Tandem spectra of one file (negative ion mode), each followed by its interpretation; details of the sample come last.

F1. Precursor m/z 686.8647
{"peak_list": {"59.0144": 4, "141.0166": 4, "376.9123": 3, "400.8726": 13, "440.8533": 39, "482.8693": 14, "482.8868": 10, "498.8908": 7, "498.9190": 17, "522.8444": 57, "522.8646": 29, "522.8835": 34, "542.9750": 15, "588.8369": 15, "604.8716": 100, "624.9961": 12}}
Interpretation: Likely inorganic or metal-containing ion. This scan alone may not settle the call. tR 6.1 min. Collision energy 30.

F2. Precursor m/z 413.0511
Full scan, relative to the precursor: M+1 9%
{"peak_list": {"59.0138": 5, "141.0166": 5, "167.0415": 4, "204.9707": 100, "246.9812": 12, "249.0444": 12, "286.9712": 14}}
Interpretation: Likely inorganic or metal-containing ion. tR 6.1 min. Collision energy 30.

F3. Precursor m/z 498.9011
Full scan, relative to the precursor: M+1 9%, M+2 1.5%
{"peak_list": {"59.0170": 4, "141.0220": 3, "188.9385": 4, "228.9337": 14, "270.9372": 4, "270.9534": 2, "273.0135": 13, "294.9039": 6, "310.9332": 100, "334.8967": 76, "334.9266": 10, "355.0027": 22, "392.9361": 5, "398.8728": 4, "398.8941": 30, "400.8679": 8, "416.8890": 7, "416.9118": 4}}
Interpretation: Likely inorganic or metal-containing ion. tR 6.1 min. Collision energy 30.

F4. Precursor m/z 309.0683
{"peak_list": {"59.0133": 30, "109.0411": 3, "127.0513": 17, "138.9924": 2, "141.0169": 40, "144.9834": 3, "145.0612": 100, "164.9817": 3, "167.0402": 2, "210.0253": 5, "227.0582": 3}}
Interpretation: Small ions: 145.0612 C5H9N2O3-, 127.0513 C5H7N2O2-, 59.0133 C2H3O2-. Formula: undetermined. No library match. tR 6.1 min. Collision energy 30.

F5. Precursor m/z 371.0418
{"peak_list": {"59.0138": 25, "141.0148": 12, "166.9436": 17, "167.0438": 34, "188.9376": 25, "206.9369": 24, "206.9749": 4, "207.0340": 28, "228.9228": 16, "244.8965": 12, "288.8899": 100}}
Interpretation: Likely inorganic or metal-containing ion. tR 6.1 min. Collision energy 30.

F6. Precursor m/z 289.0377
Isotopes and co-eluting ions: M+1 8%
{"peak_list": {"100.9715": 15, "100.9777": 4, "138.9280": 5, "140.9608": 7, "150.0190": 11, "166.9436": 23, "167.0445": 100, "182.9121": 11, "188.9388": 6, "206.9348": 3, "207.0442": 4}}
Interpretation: Likely inorganic or metal-containing ion. This scan alone may not settle the call. tR 6.1 min. Collision energy 30.

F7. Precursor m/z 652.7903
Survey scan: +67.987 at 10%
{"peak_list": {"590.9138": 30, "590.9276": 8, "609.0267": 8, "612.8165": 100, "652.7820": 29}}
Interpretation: Likely inorganic or metal-containing ion. This scan alone may not settle the call. tR 6.1 min. Collision energy 30.

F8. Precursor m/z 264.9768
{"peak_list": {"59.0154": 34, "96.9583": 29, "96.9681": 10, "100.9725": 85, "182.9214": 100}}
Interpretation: Likely inorganic or metal-containing ion. The spectrum may be mixed. tR 6.1 min. Collision energy 30.

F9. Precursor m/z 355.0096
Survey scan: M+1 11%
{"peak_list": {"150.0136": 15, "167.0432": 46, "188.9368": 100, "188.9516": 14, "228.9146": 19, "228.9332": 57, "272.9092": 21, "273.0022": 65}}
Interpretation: Likely inorganic or metal-containing ion. tR 6.1 min. Collision energy 30.

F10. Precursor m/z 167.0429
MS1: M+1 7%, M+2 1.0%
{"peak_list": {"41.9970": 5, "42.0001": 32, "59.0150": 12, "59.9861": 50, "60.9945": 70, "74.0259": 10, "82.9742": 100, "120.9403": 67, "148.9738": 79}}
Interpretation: Ion formula probably C5H8N2NaO3-. This ion alone may not settle the call. tR 6.1 min. Collision energy 30.

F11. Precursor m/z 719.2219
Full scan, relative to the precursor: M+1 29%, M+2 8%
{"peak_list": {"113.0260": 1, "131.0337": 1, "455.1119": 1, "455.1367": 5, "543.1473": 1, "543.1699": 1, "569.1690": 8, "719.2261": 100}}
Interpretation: Ion formula probably C27H43O22-. This scan alone may not settle the call. tR 6.1 min. Collision energy 30.
Annotated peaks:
- 719.2261 precursor
- 569.1690 C22H33O17-
- 543.1699 C24H31O14-
Structure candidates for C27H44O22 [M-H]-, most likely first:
- CC(C)C1OC(COC2OC(CO)C(O)C(OC3OC(C(=O)O)C(O)C(O)C3O)C2O)C(O)C(OC2OC(C(=O)O)C(O)C(O)C2O)C1O (12%)
- none of these (88%)

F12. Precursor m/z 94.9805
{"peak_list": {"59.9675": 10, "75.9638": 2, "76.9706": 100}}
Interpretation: The ion is CH3O3S-. This scan alone may not settle the call. tR 6.2 min. Collision energy 30.
Annotated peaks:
- 76.9706 CHO2S- (loss of H2O)
Structure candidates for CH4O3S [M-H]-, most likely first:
- Methanesulfonic acid, CS(=O)(=O)O (11%)
- hydroxymethanesulfinic acid, O=S(O)CO (3%)
- sulfanylmethanetriol, OC(O)(O)S (3%)
- none of these (83%)

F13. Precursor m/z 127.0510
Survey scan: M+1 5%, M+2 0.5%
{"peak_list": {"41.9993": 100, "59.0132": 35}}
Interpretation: C5H7N2O2-; most likely C5H8N2O2 as [M-H]-. No structure assigned. tR 6.2 min. Collision energy 30.
Annotated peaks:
- 59.0132 C2H3O2- (loss of C3H4N2)
- 41.9993 CNO- (loss of C4H7NO)
Structure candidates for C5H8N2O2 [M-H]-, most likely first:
- 5,6-dihydro thymine, CC1CNC(=O)NC1=O (15%)
- none of these (85%)

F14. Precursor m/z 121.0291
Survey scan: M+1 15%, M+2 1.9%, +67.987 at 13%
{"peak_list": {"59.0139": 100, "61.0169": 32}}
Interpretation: C7H5O2-; most likely C7H6O2 as [M-H]-. No structure assigned. tR 6.2 min. Collision energy 30.

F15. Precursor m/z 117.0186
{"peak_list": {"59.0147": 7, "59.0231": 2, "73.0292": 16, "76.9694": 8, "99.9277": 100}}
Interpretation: The ion is C4H5O4-. Much of the strong signal is not assigned to this ion. The spectrum may be mixed. tR 6.2 min. Collision energy 30.

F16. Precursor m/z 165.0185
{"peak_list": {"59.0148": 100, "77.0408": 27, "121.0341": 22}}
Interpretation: The ion is C8H5O4-. This scan alone may not settle the call. The spectrum may be mixed. tR 6.2 min. Collision energy 30.

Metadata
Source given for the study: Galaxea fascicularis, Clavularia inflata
Instrument: ABI Sciex 6600 TripleTOF
Material: whole coral holobiont
Method: HILIC, negative mode
Treatment: control (27 °C)
Time: 72 h
Run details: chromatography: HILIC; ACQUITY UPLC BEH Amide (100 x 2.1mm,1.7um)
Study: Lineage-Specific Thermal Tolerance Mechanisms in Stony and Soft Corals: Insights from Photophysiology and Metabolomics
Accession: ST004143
